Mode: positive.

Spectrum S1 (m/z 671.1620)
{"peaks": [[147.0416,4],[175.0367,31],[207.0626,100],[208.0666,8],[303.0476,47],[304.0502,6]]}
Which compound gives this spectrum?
The ion is C32H31O16+. Much of the strong signal is not assigned to this ion. Retention time: 38 s.

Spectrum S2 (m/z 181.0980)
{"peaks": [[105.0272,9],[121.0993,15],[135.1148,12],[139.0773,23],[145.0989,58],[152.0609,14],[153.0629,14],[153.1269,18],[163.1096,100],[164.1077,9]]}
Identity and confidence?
Tentative composition C9H13N2O2+. The call may need more than this one scan. Much of the strong signal is not assigned to this ion. Retention time: 129 s.

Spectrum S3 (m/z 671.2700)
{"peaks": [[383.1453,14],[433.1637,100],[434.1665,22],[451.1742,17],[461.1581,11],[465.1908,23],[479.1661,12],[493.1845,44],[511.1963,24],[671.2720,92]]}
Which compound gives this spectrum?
Tentative composition C35H43O13+. (p = 0.89). Retention time: 133 s.
Peak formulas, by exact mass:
  433.1637 C26H25O6+
  451.1742 C26H27O7+
  465.1908 C27H29O7+
  493.1845 C28H29O8+
  511.1963 C28H31O9+
  671.2720 C35H43O13+ precursor

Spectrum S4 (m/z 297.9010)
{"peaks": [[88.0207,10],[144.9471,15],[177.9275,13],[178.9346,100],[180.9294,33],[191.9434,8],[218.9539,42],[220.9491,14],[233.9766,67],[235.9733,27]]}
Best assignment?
Likely inorganic or metal-containing ion. (p = 0.80). Retention time: 216 s.

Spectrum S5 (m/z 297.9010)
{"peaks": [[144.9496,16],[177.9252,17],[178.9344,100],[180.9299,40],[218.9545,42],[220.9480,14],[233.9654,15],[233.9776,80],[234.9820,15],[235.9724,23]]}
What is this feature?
Likely inorganic or metal-containing ion. (p = 0.80). Retention time: 261 s.

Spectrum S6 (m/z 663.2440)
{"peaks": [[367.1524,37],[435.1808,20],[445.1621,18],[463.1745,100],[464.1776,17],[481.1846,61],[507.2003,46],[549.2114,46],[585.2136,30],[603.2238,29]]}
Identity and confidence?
Tentative composition C36H39O12+. (p = 0.78). Retention time: 400 s.
Peak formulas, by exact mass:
  435.1808 C26H27O6+
  463.1745 C27H27O7+
  481.1846 C27H29O8+
  507.2003 C29H31O8+
  549.2114 C31H33O9+
  585.2136 C34H33O9+ (loss of C2H6O3)
  603.2238 C34H35O10+ (loss of C2H4O2)

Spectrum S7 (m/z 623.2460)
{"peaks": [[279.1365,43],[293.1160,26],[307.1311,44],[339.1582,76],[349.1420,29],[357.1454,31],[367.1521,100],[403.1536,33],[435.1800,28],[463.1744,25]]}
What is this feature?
Tentative composition C32H40NaO11+. (p = 0.51). Retention time: 439 s.
Peak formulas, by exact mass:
  279.1365 C17H20NaO2+
  307.1311 C18H20NaO3+
  339.1582 C21H23O4+
  349.1420 C20H22NaO4+
  357.1454 C22H22NaO3+
  367.1521 C20H24NaO5+
  403.1536 C25H23O5+
  435.1800 C26H27O6+
  463.1744 C27H27O7+

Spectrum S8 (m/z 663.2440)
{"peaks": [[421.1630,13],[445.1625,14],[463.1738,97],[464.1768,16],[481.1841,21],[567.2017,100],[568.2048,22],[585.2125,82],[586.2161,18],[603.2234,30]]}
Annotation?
Tentative composition C36H39O12+. (p = 0.63). Retention time: 452 s.
Peak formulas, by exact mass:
  463.1738 C27H27O7+
  567.2017 C34H31O8+ (loss of C2H8O4)
  585.2125 C34H33O9+ (loss of C2H6O3)
  603.2234 C34H35O10+ (loss of C2H4O2)

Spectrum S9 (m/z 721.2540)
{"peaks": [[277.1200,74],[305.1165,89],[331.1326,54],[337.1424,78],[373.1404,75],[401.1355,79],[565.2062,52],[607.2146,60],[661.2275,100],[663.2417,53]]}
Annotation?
Ion C36H42NaO14+, likely [M+Na]+ of C36H42O14; structure open. This ion alone may not settle the call. (p = 0.86). Retention time: 474 s.
Peak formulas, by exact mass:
  277.1200 C17H18NaO2+
  305.1165 C20H17O3+
  331.1326 C22H19O3+
  373.1404 C22H22NaO4+
  401.1355 C23H22NaO5+
  565.2062 C31H33O10+
  607.2146 C31H36NaO11+
  661.2275 C36H37O12+ (loss of H5NaO2)

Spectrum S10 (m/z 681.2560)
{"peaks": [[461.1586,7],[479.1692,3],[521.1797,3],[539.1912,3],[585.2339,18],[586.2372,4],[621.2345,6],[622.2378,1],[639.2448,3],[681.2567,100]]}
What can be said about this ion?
Tentative composition C36H41O13+. (p = 0.65). Retention time: 476 s.
Peak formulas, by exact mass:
  461.1586 C27H25O7+
  479.1692 C27H27O8+
  521.1797 C29H29O9+
  539.1912 C29H31O10+
  585.2339 C31H37O11+ (loss of C5H4O2)
  621.2345 C34H37O11+ (loss of C2H4O2)
  639.2448 C34H39O12+ (loss of C2H2O)
  681.2567 C36H41O13+ precursor

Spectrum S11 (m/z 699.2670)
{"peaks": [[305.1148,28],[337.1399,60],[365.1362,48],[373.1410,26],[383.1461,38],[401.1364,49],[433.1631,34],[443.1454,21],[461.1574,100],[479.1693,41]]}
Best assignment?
The ion is C36H43O14+. This scan alone may not settle the call. Retention time: 512 s.

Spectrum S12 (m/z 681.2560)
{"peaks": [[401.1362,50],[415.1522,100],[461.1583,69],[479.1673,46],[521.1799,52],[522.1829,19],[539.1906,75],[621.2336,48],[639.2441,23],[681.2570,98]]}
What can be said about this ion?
The ion is C36H41O13+. Retention time: 536 s.

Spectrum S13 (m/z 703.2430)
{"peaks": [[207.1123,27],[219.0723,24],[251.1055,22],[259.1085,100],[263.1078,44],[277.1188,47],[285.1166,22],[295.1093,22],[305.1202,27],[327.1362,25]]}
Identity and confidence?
Tentative composition C36H40NaO13+. This ion alone may not settle the call. Retention time: 537 s.

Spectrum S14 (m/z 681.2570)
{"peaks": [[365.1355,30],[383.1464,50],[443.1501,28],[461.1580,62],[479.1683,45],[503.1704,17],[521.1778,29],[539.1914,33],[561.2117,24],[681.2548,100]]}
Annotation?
The ion is C36H41O13+. Retention time: 581 s.

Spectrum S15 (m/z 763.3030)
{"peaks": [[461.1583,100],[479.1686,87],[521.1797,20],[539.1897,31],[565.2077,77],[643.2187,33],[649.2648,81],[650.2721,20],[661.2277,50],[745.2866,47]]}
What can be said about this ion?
[M+H]+ of C41H46O14; best candidate, uncertain: CCC(C)C12OC3C4(O1)C1=CC(=O)OC(c5ccoc5)C1(C)CCC4(O2)C1(C)C(C(OC(C)=O)C(=O)OC)C2(C)CC1(O)C3(O)C2OC(=O)c1ccccc1. This scan alone may not settle the call. (p = 0.52). Retention time: 584 s.
Chance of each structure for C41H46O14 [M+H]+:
  CCC(C)C12OC3C4(O1)C1=CC(=O)OC(c5ccoc5)C1(C)CCC4(O2)C1(C)C(C(OC(C)=O)C(=O)OC)C2(C)CC1(O)C3(O)C2OC(=O)c1ccccc1: 52%
  CCC(C)C12OC3C4(O1)C1=CC(=O)OC(c5ccoc5)C1(C)C(OC(C)=O)CC4(O2)C1(C)C(CC(=O)OC)C2(C)CC1(O)C3(O)C2OC(=O)c1ccccc1: 20%
  none of these: 28%
Peak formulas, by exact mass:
  461.1583 C27H25O7+
  521.1797 C29H29O9+
  539.1897 C29H31O10+
  565.2077 C31H33O10+
  643.2187 C36H35O11+
  649.2648 C36H41O11+
  650.2721 C36H42O11+•
  661.2277 C36H37O12+
  745.2866 C41H45O13+ (loss of H2O)

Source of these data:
Organism: Swietenia macrophylla
MS platform: Xevo G2-S QTof
Material: leaves
Method: UPLC Xevo G2-S QTof, ESI positive, DDA, BEH C18
Extract: dichloromethane extract, C18 SPE cleaned
Study: Propagating annotations of molecular networks using isolated standard: The case study of the Swietenia macrophylla
MassIVE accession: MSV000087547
